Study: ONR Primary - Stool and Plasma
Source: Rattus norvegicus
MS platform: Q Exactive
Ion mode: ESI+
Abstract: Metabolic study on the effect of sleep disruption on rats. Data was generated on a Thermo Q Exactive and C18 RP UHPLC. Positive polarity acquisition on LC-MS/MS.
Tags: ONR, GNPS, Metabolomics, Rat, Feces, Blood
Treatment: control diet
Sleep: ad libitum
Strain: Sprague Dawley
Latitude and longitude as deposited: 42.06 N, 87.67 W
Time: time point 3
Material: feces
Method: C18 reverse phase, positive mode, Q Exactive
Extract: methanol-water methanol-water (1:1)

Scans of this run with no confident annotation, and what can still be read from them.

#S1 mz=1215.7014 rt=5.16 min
(315.167 999)
(202.084 794)
(327.168 203)
(148.073 179) <C7H11NNaO+>
(619.345 125)
(316.171 61)
Call: Ion formula probably C66H96N8NaO12+. Class: Tetrapyrroles and derivatives. (p = 0.88).
Possible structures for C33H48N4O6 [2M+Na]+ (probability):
Stercobilinogen, CCC1C(=O)NC(Cc2[nH]c(Cc3[nH]c(CC4NC(=O)C(C)C4CC)c(C)c3CCC(=O)O)c(CCC(=O)O)c2C)C1C 0.30
none of these 0.70

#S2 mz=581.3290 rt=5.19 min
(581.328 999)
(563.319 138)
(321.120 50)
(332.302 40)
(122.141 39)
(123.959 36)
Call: Ion formula C29H50NaO10+; adduct and structure open. Another ion of the same compound would help confirm this.

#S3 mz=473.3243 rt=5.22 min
(473.325 999) <precursor>
(455.317 110) <C29H43O4+>
(153.091 106) <C9H13O2+>
(95.086 105) <C7H11+>
(121.101 96) <C9H13+>
(450.261 89)
(149.096 88) <C10H13O+>
(109.102 83) <C8H13+>
(199.148 82) <C15H19+>
(107.086 75) <C8H11+>
(467.264 72)
(437.305 71) <C29H41O3+>
(413.234 70)
(123.117 60) <C9H15+>
Call: Ion formula probably C29H45O5+. This scan alone may not settle the call. (p = 0.87).
Possible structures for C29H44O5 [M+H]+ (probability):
CC(=O)OC1OC=C2CCC3C4(C)CCC5C(C)(C)CCCC5(C)C4CC(OC(C)=O)C3(C)C21 0.12
none of these 0.88

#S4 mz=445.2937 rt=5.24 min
(445.296 999) <precursor>
(95.086 261) <C7H11+>
(121.101 182) <C9H13+>
(109.102 179) <C8H13+>
(107.086 174) <C8H11+>
(149.096 168) <C10H13O+>
(147.117 139) <C11H15+>
(135.117 136) <C10H15+>
(255.211 123) <C19H27+>
(161.133 120) <C12H17+>
(69.071 113) <C5H9+>
(159.116 100) <C12H15+>
(145.101 97) <C11H13+>
(409.312 91)
Call: Ion formula probably C27H41O5+. This scan alone may not settle the call. (p = 0.81)

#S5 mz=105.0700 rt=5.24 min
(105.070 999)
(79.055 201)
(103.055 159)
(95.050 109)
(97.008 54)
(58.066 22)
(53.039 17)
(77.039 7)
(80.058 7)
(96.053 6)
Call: Ion formula C8H9+; adduct and structure open.

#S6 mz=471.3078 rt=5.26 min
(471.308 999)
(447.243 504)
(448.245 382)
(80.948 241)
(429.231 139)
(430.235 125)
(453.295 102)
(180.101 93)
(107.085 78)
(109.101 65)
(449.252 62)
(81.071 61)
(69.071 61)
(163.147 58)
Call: Ion formula C27H44NaO5+; adduct and structure open. This scan alone may not settle the call.

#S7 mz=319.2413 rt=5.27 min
(319.242 999) <precursor>
(223.148 198) <C17H19+>
(159.117 151) <C12H15+>
(209.134 135) <C16H17+>
(211.148 108) <C16H19+>
(263.179 104)
(81.070 98) <C6H9+>
(197.133 79) <C15H17+>
(237.164 77) <C18H21+>
(249.164 74) <C19H21+>
(121.102 70) <C9H13+>
(131.086 69) <C10H11+>
(95.086 68) <C7H11+>
(277.195 66) <C21H25+>
Call: Ion formula probably C24H31+. (p = 0.77)

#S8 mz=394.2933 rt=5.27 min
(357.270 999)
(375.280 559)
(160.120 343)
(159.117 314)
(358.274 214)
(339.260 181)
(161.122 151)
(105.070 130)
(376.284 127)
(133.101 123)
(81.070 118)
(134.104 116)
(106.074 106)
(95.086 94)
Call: Small ions: 159.117 C12H15+, 133.101 C10H13+, 105.070 C8H9+, 95.086 C7H11+, 81.070 C6H9+. No formula scored well. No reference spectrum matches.

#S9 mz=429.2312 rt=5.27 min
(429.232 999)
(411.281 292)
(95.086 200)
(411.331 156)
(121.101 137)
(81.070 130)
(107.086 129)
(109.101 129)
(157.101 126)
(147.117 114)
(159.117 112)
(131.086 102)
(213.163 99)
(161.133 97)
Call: Small ions: 161.133 C12H17+, 159.117 C12H15+, 157.101 C12H13+, 147.117 C11H15+, 131.086 C10H11+, 121.101 C9H13+, 109.101 C8H13+, 107.086 C8H11+, 95.086 C7H11+, 81.070 C6H9+. No formula scored well. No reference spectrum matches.

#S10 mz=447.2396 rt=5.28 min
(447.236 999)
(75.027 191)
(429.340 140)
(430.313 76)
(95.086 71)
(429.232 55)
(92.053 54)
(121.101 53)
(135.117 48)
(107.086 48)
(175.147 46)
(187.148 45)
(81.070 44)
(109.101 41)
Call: Small ions: 135.117 C10H15+, 121.101 C9H13+, 109.101 C8H13+, 107.086 C8H11+, 95.086 C7H11+, 81.070 C6H9+. No formula scored well. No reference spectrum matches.

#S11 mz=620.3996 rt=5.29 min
(103.039 999) <C4H7O3+>
(87.045 564) <C4H7O2+>
(133.086 235) <C6H13O3+>
(89.060 224) <C4H9O2+>
(69.071 202) <C5H9+>
(140.068 199)
(131.071 188) <C6H11O3+>
(147.081 187) <C10H11O+>
(133.065 131) <C9H9O+>
(289.216 131) <C19H29O2+>
(315.168 120) <C15H25NO6+•>
(175.097 115) <C8H15O4+>
(245.190 103) <C17H25O+>
(175.112 100) <C12H15O+>
Call: Ion C31H58NO11+, likely [M+NH4]+ of C31H54O11; structure open. (p = 0.72).
Possible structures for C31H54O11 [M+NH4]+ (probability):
O=C(O)COCCOCCOCCOCCOCCOCCOCCOc1ccc(CCCCCCCCCO)cc1 (in silico) 0.15
none of these 0.85

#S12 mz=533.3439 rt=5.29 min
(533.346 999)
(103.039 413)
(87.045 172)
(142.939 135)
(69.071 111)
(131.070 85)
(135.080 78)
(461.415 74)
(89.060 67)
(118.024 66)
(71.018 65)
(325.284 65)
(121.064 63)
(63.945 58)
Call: Small ions: 135.080 C9H11O+, 131.070 C6H11O3+, 103.039 C4H7O3+, 89.060 C4H9O2+, 87.045 C4H7O2+, 69.071 C5H9+. No formula scored well. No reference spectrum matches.

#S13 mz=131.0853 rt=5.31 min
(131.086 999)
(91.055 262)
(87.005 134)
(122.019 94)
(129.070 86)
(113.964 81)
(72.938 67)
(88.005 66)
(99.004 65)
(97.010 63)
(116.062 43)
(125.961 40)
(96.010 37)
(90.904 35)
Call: Ion formula C10H11+; adduct and structure open.

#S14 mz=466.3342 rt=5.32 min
(75.027 999) <C3H7S+>
(92.053 341) <C3H10NS+>
(430.314 160) <C27H44NOS+>
(418.333 83) <C26H44NO3+>
(81.070 78) <C6H9+>
(339.266 73)
(161.133 68) <C12H17+>
(174.095 62) <C8H16NOS+>
(201.164 55) <C15H21+>
(448.324 53) <C27H46NO2S+>
(95.086 48) <C7H11+>
(147.117 45) <C11H15+>
(121.101 38)
(107.086 38)
Call: [M+H]+ of C27H47NO3S; a weak lead is CSCCNC(=O)CCC(C)C1CCC2C3CCC4CC(O)CCC4(C)C3CC(O)C12C or something close to it. Class: Steroids and steroid derivatives. (p = 0.52).
Possible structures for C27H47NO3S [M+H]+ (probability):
CSCCNC(=O)CCC(C)C1CCC2C3CCC4CC(O)CCC4(C)C3CC(O)C12C 0.32
CSCCNC(=O)CCC(C)C1CCC2C3C(O)CC4CC(O)CCC4(C)C3CCC12C 0.19
none of these 0.49

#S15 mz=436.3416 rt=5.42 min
(309.257 999) <C23H33+>
(355.262 749)
(373.273 734) <C24H37O3+>
(81.070 538) <C6H9+>
(109.101 503) <C8H13+>
(107.085 442) <C8H11+>
(267.142 415)
(173.132 367) <C13H17+>
(278.261 364)
Call: Ion C26H46NO4+, likely [M+NH4]+ of C26H42O4; structure open. Class: Steroids and steroid derivatives. (p = 0.87).
Possible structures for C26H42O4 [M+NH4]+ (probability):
CCOC(=O)CCC(C)C1CCC2C3CCC4CC(O)CCC4(C)C3CC(=O)C12C (in silico) 0.15
COC(=O)CCC(C)C1CCC2C3CCC4CC(OC)CCC4(C)C3CC(=O)C12C 0.11
none of these 0.74

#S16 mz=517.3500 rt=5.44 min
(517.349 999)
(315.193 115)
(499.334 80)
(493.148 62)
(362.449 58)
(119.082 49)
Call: Ion formula probably C29H50NaO6+. This scan alone may not settle the call.

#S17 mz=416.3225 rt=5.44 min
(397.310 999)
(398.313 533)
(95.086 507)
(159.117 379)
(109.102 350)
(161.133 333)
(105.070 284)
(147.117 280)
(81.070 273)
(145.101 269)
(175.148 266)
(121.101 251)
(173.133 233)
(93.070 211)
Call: Ion formula probably C27H43O3+. The selected precursor is its M+1 isotope peak. (p = 0.62)

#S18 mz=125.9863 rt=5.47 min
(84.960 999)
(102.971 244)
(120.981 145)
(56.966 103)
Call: Likely calcium adduct ion: CaC3H4NO2+. (p = 0.65)

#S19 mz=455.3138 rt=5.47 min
(413.266 999) <C24H38NaO4+>
(455.312 636) <precursor>
(414.269 587)
(149.096 108) <C10H13O+>
(415.282 90) <C24H40NaO4+>
(236.739 74)
(95.086 71) <C7H11+>
(81.071 69) <C6H9+>
(165.092 63) <C10H13O2+>
Call: Ion formula probably C27H44NaO4+. This scan alone may not settle the call. (p = 0.64).
Possible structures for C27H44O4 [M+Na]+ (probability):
Calcitetrol, C=C1C(=CC=C2CCCC3(C)C2CCC3C(C)CCC(O)C(C)(C)O)CC(O)CC1O 0.10
none of these 0.90

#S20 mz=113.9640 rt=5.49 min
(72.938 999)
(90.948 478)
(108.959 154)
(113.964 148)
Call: Likely iron adduct ion: FeC2H4NO+. (p = 0.97)

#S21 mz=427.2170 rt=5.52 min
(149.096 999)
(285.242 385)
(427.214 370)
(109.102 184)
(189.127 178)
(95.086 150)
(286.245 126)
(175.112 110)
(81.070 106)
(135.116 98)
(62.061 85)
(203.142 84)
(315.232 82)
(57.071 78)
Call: Small ions: 149.096 C10H13O+, 109.102 C8H13+, 95.086 C7H11+, 81.070 C6H9+, 62.061 C2H8NO+. No formula scored well. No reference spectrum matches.

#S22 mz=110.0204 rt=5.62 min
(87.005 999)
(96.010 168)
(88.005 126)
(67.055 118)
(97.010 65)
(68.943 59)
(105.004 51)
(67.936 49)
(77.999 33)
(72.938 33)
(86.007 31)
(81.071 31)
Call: Likely magnesium adduct ion: MgC2H4N3O+. This scan alone may not settle the call. (p = 0.89)

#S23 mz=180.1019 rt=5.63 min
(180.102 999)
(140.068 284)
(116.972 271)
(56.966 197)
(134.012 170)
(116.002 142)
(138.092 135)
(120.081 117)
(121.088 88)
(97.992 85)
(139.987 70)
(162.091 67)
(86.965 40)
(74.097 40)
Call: Ion formula C10H14NO2+; adduct and structure open.

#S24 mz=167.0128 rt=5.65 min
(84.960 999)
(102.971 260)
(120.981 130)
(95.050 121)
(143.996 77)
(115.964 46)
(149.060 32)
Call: Likely inorganic or metal-containing ion. (p = 0.80)

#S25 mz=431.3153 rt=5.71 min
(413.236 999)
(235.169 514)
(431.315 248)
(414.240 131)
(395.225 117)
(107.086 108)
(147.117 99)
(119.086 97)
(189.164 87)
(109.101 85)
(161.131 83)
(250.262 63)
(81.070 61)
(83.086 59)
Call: Ion formula C27H43O4+; adduct and structure open. This scan alone may not settle the call.

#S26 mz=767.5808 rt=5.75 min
(357.278 999) <C24H37O2+>
(339.268 135) <C24H35O+>
(358.282 129)
(215.179 98) <C16H23+>
(135.117 84) <C10H15+>
(195.138 78) <C12H19O2+>
(149.132 70) <C11H17+>
(161.133 69) <C12H17+>
(81.070 65) <C6H9+>
(321.257 63) <C24H33+>
(147.117 62) <C11H15+>
(221.153 58) <C14H21O2+>
(175.148 57) <C13H19+>
(243.210 57)
Call: [M+H]+ of C48H78O7; a weak lead is CC(CCC(=O)OC1CCC2(C)C(CCC3C2CC(O)C2(C)C(C(C)CCC(=O)O)CCC32)C1)C1CCC2C3CCC4CC(O)CCC4(C)C3CC(O)C12C or something close to it. Class: Steroids and steroid derivatives. (p = 0.51)

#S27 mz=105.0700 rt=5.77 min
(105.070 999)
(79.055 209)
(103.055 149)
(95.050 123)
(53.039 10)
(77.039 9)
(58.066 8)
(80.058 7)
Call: Ion formula C8H9+; adduct and structure open.

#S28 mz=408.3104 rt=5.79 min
(355.263 999) <C24H35O2+>
(337.252 435) <C24H33O+>
(373.273 379) <C24H37O3+>
(356.266 137)
(319.242 92) <C24H31+>
(213.164 72) <C16H21+>
(408.310 65) <precursor>
(338.256 57)
(159.117 49) <C12H15+>
(374.277 45)
(285.221 40)
(107.086 38)
(227.179 34)
(135.117 33)
Call: [M+NH4]+ of C24H38O4; a weak lead is 7alpha-hydroxy-3-oxo-5beta-cholan-24-oate, CC(CCC(=O)O)C1CCC2C3C(O)CC4CC(=O)CCC4(C)C3CCC12C or something close to it. Class: Steroids and steroid derivatives. (p = 0.68).
Possible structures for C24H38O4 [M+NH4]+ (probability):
Apocholic acid, CC(CCC(=O)O)C1CCC2=C3CCC4CC(O)CCC4(C)C3CC(O)C21C 0.30
7alpha-hydroxy-3-oxo-5beta-cholan-24-oate, CC(CCC(=O)O)C1CCC2C3C(O)CC4CC(=O)CCC4(C)C3CCC12C 0.12
none of these 0.58

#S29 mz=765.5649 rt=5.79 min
(357.279 999) <C24H37O2+>
(355.263 540) <C24H35O2+>
(337.252 260) <C24H33O+>
(373.273 183) <C24H37O3+>
(339.268 122) <C24H35O+>
(356.267 120)
(358.282 105)
(135.117 86) <C10H15+>
(321.257 85) <C24H33+>
(121.101 85) <C9H13+>
(81.070 80) <C6H9+>
(147.117 78) <C11H15+>
(175.148 77) <C13H19+>
(149.133 76) <C11H17+>
Call: [M+H]+ of C48H76O7; a weak lead is CC(CCC(=O)OC1CCC2(C)C(C1)CC(O)C1C2CCC2(C)C(C(C)CCC(=O)O)CCC12)C1CCC2C3C(=O)CC4CC(O)CCC4(C)C3CCC12C or something close to it. Class: Steroids and steroid derivatives. This scan alone may not settle the call. (p = 0.51).
Possible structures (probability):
CC(CCC(=O)OC1CCC2(C)C(C1)CC(O)C1C2CCC2(C)C(C(C)CCC(=O)O)CCC12)C1CCC2C3C(=O)CC4CC(O)CCC4(C)C3CCC12C as [M+H]+ 0.22
CC(CCC(=O)O)C1CCC2C3C(O)CC4CC(OC(=O)CCC(C)C5CCC6C7C(O)CC8CC(O)CCC8(C)C7CC(O)C56C)CCC4(C)C3CCC12C as [M+H-H2O]+ 0.07
CC(CCC(=O)OC1CCC2(C)C(CCC3C2CC(O)C2(C)C(C(C)CCC(=O)O)CCC32)C1)C1CCC2C3CCC4CC(O)CCC4(C)C3CC(=O)C12C as [M+H]+ 0.04
none of these 0.67
